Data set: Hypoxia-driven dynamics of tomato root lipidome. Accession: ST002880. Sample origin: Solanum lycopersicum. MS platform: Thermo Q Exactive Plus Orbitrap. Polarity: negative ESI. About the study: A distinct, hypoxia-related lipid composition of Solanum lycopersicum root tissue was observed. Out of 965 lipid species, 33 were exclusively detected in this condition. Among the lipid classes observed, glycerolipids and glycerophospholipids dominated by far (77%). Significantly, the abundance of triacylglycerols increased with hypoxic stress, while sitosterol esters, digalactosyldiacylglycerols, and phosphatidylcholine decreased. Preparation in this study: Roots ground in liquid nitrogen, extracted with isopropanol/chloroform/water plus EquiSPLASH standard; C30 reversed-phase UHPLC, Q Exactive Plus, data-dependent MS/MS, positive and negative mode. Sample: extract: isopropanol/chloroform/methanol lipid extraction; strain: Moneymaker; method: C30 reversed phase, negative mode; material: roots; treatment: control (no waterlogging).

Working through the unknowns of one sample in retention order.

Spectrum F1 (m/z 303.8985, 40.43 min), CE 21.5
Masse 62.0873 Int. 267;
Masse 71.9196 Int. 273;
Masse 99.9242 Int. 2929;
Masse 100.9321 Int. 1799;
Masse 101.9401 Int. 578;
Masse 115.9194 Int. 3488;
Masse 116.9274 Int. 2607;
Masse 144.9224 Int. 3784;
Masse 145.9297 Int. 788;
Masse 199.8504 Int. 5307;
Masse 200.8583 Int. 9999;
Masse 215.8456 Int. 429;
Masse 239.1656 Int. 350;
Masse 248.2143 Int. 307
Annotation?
Reads as inorganic or metal-containing ion. Estimated probability 0.80.

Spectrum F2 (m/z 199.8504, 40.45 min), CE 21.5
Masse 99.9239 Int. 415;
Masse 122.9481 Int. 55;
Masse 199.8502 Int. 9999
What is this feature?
Reads as inorganic or metal-containing ion. This scan alone may not settle the call. Estimated probability 0.78.

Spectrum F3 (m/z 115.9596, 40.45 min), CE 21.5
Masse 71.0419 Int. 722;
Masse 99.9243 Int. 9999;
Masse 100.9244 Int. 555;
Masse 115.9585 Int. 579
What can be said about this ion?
Reads as inorganic or metal-containing ion. This scan alone may not settle the call. Estimated probability 0.78. The spectrum may be mixed.
